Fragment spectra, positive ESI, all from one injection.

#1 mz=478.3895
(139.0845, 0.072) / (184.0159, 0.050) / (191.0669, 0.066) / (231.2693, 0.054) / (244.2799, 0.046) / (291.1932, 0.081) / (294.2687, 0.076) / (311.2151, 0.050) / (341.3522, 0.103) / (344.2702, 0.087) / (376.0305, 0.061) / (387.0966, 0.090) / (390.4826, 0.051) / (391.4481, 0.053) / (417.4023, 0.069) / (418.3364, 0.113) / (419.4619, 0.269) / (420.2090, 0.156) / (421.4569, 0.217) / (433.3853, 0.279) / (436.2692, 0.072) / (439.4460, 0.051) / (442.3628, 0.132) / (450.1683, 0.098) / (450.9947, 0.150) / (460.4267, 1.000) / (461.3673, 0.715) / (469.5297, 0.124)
Tentative composition C29H52NO4+. Some main peaks are unassigned, so the spectrum may be mixed. Retention 4639 s.

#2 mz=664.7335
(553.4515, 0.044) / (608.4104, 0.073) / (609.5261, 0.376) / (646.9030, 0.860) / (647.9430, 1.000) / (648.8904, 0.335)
Reads as inorganic or metal-containing ion. (p = 0.65). Retention 4690 s.

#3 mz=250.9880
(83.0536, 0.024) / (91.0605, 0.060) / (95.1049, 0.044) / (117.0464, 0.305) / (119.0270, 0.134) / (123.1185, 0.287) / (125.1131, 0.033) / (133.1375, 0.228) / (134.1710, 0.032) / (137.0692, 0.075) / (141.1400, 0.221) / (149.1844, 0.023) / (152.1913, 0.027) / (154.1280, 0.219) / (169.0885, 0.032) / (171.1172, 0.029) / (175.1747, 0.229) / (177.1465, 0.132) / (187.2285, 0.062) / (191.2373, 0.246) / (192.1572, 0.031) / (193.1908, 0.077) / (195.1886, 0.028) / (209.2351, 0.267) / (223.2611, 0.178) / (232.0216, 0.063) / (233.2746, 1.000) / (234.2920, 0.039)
Reads as inorganic or metal-containing ion. This scan alone may not settle the call. (p = 0.78). Retention 4633 s.

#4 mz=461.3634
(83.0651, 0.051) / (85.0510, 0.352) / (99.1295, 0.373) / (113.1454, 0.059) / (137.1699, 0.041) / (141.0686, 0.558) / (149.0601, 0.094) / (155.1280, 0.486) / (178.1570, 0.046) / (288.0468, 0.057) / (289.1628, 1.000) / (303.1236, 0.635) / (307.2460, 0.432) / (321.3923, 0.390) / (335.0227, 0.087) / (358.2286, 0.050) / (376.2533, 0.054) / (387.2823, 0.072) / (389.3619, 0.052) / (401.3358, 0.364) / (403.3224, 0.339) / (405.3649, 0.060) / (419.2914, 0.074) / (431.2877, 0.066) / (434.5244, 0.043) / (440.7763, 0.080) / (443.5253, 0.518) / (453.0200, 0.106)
Tentative composition C29H49O4+. This scan alone may not settle the call. Some main peaks are unassigned, so the spectrum may be mixed. Retention 4660 s.

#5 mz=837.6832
(146.9820, 0.281) [C2H5NaO4P+] / (184.0739, 0.056) / (264.2692, 0.010) / (392.3914, 0.021) / (614.6224, 0.065) / (632.6356, 0.022) / (654.6163, 1.000) [C42H81NNaO2+] / (778.6095, 0.079) [C44H86NNaO6P+]
Likely the lipid SM 42:1;O2 (C47H95N2O6P, [M+Na]+). (p = 0.82). Retention 4670 s.

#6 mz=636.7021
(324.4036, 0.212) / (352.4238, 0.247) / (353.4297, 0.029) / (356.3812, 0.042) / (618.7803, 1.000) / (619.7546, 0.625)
Reads as inorganic or metal-containing ion. (p = 0.80). Retention 4636 s.

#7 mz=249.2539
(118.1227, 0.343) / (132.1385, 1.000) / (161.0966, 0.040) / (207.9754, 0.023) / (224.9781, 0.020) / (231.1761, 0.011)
Low-mass fragments fit 132.1385 C7H18NO+, 118.1227 C6H16NO+. Formula: undetermined. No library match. Retention 4682 s.

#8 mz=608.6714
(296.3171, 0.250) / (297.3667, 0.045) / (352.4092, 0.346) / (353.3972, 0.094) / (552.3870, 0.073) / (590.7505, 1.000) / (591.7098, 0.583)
Reads as inorganic or metal-containing ion. (p = 0.80). Retention 4669 s.

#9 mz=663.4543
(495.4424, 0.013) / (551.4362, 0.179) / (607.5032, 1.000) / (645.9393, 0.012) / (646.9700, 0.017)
The ion is C42H64O4P+. This scan alone may not settle the call. Some main peaks are unassigned, so the spectrum may be mixed. Retention 4642 s.

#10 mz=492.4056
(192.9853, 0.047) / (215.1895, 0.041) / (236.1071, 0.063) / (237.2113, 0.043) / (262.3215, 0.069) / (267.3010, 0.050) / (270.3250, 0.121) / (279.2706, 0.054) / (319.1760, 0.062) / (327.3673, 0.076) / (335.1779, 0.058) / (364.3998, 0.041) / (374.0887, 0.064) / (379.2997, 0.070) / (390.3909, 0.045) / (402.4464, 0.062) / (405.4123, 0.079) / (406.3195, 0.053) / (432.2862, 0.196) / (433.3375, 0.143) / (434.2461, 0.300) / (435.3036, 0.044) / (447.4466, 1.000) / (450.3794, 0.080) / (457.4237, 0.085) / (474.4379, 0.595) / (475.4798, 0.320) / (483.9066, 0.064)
Tentative composition C30H54NO4+. This scan alone may not settle the call. Some main peaks are unassigned, so the spectrum may be mixed. Retention 4673 s.

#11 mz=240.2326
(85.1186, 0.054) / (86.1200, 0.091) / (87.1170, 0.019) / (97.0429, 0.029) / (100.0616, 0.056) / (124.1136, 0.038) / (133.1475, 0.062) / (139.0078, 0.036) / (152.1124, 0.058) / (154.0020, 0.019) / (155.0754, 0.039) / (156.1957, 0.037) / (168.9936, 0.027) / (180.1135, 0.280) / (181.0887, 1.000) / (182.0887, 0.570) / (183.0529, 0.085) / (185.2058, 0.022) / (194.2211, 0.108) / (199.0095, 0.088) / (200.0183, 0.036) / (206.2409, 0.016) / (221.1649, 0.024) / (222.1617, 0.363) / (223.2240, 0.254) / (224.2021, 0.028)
The ion is C15H30NO+. This scan alone may not settle the call. Some main peaks are unassigned, so the spectrum may be mixed. Retention 4655 s.

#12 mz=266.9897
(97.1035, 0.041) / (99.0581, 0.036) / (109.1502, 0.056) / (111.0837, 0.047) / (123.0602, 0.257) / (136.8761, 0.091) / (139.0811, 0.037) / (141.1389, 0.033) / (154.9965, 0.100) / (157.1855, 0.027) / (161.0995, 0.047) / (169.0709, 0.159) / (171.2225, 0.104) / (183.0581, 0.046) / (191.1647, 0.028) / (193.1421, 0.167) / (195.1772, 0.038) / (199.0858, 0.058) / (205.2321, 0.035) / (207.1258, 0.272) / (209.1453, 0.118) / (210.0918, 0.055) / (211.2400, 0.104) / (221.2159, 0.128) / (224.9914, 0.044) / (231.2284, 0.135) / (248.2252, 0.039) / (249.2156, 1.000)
Reads as inorganic or metal-containing ion. This scan alone may not settle the call. (p = 0.78). Retention 4675 s.

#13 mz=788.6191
(184.0159, 1.000) [C7H7NO3P+] / (185.0765, 0.047) / (524.5339, 0.012) / (552.7630, 0.024) / (603.7891, 0.014) / (647.8380, 0.023) / (687.0535, 0.014) / (727.0447, 0.012) / (727.9228, 0.010) / (729.7921, 0.013) / (730.7849, 0.018) / (745.7959, 0.016) / (752.8425, 0.016) / (770.9298, 0.137) / (771.6733, 0.059)
A weak lead: PC 36:1, C44H86NO8P, [M+H]+. This scan alone may not settle the call. (p = 0.67). Retention 4659 s.

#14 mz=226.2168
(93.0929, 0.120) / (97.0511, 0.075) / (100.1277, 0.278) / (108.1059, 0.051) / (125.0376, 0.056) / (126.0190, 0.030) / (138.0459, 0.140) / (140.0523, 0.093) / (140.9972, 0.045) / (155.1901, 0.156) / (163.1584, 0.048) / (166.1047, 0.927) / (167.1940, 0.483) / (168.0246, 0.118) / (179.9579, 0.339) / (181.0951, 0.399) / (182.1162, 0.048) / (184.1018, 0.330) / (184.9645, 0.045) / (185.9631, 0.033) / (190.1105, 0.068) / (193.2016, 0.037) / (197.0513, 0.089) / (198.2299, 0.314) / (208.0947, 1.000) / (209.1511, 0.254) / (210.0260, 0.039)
Tentative composition C14H28NO+. Another ion of the same compound would help confirm this. Some main peaks are unassigned, so the spectrum may be mixed. Retention 4688 s.

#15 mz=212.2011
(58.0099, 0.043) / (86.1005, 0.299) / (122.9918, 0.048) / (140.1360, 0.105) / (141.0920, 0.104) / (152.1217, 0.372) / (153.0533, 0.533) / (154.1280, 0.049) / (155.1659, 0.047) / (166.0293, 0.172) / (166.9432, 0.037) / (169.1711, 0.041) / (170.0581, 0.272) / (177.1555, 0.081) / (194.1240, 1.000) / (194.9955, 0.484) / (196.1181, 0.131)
Tentative composition C13H26NO+. This scan alone may not settle the call. Some main peaks are unassigned, so the spectrum may be mixed. Retention 4651 s.

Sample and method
Organism: Homo sapiens
Instrument: LTQ Orbitrap Velos
Sample: time: 24 h; material: primary lung fibroblasts; method: lipidomics LC-MS/MS, positive mode, HSS T3, LTQ Orbitrap Velos; treatment: mock infection (no virus)
Study: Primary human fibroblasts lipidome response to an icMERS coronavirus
